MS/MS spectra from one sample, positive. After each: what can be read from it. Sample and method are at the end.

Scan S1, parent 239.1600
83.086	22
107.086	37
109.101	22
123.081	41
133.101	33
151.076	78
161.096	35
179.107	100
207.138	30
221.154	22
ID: By mass alone: 83.086 C6H11+. No formula scored well. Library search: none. Elutes at 446 s.

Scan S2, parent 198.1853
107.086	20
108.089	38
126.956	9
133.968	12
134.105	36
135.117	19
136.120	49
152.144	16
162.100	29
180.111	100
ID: Composition C12H24NO+; not identified further. This scan alone may not settle the call. Some main peaks are unassigned, so the spectrum may be mixed. Elutes at 442 s.

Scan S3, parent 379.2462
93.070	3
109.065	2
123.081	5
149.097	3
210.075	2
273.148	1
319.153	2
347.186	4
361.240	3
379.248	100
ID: By mass alone: 149.097 C10H13O+, 123.081 C8H11O+, 109.065 C7H9O+, 93.070 C7H9+. No formula scored well. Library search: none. Elutes at 446 s.

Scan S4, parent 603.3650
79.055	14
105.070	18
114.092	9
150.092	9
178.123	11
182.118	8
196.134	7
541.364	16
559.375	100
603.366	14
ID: Tentative composition C33H51N2O8+. Another ion of the same compound would help confirm this. Confidence 0.68. Elutes at 444 s.
Peak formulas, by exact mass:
- m/z 79.055 C6H7+
- m/z 105.070 C8H9+
- m/z 114.092 C6H12NO+
- m/z 150.092 C9H12NO+
- m/z 178.123 C11H16NO+
- m/z 182.118 C10H16NO2+
- m/z 196.134 C11H18NO2+
- m/z 541.364 C32H49N2O5+ loss of CH2O3
- m/z 559.375 C32H51N2O6+ loss of CO2
- m/z 603.366 C33H51N2O8+ precursor

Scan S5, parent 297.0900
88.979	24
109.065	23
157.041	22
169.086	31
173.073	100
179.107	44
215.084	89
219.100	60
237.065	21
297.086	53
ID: By mass alone: 169.086 C9H13O3+, 109.065 C7H9O+. No formula scored well. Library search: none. Elutes at 445 s.

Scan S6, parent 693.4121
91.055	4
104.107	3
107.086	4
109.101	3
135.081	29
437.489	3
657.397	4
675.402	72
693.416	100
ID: Losses from the precursor: H2O to 675.402. By mass alone: 135.081 C9H11O+, 107.086 C8H11+, 91.055 C7H7+. No formula scored well. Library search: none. Elutes at 439 s.

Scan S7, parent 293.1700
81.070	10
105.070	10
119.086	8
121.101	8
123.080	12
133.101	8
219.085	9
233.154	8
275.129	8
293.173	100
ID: By mass alone: 133.101 C10H13+, 123.080 C8H11O+, 121.101 C9H13+, 119.086 C9H11+, 105.070 C8H9+, 81.070 C6H9+. No formula scored well. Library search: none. Elutes at 447 s.

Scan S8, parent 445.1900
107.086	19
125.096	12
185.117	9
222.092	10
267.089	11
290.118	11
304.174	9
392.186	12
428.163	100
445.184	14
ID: Losses from the precursor: NH3 to 428.163. By mass alone: 125.096 C8H13O+, 107.086 C8H11+. Tentative formulas, best first: C23H30N2O5P+ (score 0.12, explains 95%). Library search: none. Elutes at 446 s.

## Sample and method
Species: Pseudo-nitzschia galaxiae
Acquired on: Q-Exactive
This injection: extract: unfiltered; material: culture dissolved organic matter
Dataset: Pseudonitzschia Metabolomes
